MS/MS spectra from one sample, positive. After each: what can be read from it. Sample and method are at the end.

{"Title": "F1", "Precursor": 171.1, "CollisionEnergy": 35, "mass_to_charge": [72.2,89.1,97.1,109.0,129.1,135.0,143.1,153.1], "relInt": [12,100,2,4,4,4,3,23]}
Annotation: Ion formula probably C7H11N2O3+. This spectrum alone may not be enough to confirm it. RT 674 s.

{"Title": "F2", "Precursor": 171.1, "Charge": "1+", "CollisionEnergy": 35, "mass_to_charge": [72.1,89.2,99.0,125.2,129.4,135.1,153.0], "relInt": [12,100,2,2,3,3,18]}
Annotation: Ion formula probably C7H11N2O3+. This spectrum alone may not be enough to confirm it. RT 658 s.

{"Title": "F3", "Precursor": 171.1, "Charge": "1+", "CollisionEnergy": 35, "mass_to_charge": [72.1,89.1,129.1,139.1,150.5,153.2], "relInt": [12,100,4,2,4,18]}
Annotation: Ion formula probably C7H11N2O3+. This spectrum alone may not be enough to confirm it. RT 656 s.

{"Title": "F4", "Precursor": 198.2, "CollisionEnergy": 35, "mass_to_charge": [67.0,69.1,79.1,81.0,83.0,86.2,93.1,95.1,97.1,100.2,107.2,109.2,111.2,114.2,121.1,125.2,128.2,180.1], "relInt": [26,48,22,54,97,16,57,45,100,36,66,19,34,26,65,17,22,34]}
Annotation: Ion formula probably C12H24NO+. This spectrum alone may not be enough to confirm it. RT 691 s.

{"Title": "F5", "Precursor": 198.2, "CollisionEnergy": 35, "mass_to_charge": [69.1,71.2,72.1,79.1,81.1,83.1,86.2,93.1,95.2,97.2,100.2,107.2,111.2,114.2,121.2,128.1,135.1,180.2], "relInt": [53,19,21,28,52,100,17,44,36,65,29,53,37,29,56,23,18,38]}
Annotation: Ion formula probably C12H24NO+. This spectrum alone may not be enough to confirm it. RT 687 s.

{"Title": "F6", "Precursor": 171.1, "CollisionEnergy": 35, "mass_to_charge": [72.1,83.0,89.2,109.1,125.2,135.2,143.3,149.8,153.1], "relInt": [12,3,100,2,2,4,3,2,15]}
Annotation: Ion formula probably C7H11N2O3+. This spectrum alone may not be enough to confirm it. RT 664 s.

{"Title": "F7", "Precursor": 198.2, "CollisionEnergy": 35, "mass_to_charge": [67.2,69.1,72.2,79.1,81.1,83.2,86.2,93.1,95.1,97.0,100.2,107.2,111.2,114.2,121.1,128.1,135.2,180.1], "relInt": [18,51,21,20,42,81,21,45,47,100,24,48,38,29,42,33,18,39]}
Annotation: Ion formula probably C12H24NO+. This spectrum alone may not be enough to confirm it. RT 674 s.

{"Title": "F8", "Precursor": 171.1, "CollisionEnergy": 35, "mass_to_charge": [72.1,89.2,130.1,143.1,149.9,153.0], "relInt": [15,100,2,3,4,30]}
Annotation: Ion formula probably C7H11N2O3+. This spectrum alone may not be enough to confirm it. RT 654 s.

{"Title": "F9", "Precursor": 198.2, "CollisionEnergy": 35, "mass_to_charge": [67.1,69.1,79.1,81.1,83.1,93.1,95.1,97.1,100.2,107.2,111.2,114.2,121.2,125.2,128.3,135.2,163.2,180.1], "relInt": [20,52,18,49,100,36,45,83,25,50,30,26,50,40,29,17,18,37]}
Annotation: Ion formula probably C12H24NO+. This spectrum alone may not be enough to confirm it. RT 659 s.

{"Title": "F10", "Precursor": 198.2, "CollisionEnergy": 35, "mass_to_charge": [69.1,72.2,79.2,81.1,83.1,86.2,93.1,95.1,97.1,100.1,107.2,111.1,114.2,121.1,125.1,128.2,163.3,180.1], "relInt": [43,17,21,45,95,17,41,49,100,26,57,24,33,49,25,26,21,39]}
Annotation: Ion formula probably C12H24NO+. This spectrum alone may not be enough to confirm it. RT 683 s.

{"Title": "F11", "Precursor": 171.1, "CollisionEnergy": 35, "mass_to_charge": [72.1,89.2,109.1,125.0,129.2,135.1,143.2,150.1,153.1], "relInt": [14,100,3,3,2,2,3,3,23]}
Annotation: Ion formula probably C7H11N2O3+. This spectrum alone may not be enough to confirm it. RT 672 s.

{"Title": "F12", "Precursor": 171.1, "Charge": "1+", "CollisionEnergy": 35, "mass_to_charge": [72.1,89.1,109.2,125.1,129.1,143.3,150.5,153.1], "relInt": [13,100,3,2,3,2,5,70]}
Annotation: Ion formula probably C7H11N2O3+. A better scan would help confirm this. RT 649 s.

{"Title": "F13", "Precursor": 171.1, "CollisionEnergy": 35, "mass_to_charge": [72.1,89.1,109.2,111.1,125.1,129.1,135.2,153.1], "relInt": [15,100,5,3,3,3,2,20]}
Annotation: Ion formula probably C7H11N2O3+. This spectrum alone may not be enough to confirm it. RT 668 s.

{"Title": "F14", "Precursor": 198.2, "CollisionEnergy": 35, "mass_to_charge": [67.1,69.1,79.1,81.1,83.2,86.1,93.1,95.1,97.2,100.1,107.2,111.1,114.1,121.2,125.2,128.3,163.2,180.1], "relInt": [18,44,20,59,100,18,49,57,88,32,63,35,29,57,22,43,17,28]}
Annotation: Ion formula probably C12H24NO+. This spectrum alone may not be enough to confirm it. RT 663 s.

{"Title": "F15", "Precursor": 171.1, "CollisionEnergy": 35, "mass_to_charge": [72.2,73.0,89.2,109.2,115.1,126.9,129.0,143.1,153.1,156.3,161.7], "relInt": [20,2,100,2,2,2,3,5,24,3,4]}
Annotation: Ion formula probably C7H11N2O3+. This spectrum alone may not be enough to confirm it. RT 660 s.

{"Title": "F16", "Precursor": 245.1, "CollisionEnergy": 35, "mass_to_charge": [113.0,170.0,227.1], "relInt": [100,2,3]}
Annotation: The ion is C9H13N2O6+. A better scan would help confirm this. RT 694 s.

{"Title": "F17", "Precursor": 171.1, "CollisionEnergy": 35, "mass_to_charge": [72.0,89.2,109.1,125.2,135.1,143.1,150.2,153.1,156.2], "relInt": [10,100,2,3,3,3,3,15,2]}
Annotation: Ion formula probably C7H11N2O3+. This spectrum alone may not be enough to confirm it. RT 670 s.

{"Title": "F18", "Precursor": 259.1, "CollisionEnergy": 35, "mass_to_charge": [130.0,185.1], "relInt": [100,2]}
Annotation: Ion formula probably C10H15N2O6+. This spectrum alone may not be enough to confirm it. RT 662 s.

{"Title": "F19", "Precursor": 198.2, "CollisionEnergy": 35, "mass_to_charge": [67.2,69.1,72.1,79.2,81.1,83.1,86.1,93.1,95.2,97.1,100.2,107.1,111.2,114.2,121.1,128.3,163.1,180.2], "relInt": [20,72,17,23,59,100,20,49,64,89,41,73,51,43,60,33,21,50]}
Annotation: Ion formula probably C12H24NO+. This spectrum alone may not be enough to confirm it. RT 650 s.

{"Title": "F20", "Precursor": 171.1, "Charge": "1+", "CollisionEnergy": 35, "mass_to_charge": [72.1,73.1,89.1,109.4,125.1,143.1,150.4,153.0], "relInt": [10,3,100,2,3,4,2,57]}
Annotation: Ion formula probably C7H11N2O3+. A better scan would help confirm this. RT 651 s.

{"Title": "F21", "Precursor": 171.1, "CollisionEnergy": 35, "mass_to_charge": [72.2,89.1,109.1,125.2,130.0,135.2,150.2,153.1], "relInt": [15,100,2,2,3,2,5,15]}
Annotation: Ion formula probably C7H11N2O3+. This spectrum alone may not be enough to confirm it. RT 666 s.

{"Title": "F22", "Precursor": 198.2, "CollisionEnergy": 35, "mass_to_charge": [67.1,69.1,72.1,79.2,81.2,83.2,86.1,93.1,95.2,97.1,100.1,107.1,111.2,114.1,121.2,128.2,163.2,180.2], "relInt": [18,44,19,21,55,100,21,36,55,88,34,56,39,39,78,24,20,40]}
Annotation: Ion formula probably C12H24NO+. This spectrum alone may not be enough to confirm it. RT 676 s.

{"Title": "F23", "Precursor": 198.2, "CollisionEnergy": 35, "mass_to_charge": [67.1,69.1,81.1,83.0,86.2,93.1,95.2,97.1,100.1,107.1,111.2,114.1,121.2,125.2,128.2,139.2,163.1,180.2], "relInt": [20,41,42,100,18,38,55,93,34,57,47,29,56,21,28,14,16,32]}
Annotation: Ion formula probably C12H24NO+. This spectrum alone may not be enough to confirm it. RT 689 s.

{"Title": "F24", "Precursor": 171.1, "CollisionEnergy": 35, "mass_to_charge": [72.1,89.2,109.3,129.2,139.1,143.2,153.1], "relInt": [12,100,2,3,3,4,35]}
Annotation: Ion formula probably C7H11N2O3+. This spectrum alone may not be enough to confirm it. RT 652 s.

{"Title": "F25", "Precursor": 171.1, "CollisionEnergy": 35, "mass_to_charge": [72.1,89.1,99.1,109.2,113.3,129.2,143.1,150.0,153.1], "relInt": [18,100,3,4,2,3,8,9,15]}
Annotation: Ion formula probably C7H11N2O3+. This spectrum alone may not be enough to confirm it. RT 662 s.

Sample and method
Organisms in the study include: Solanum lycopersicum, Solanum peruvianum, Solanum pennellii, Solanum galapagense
Mass spectrometer: LTQ-FT (Thermo Fisher Scientific)
Sample: organism: Solanum lycopersicum; tissue: fruit; cultivar: Furikoma
Study: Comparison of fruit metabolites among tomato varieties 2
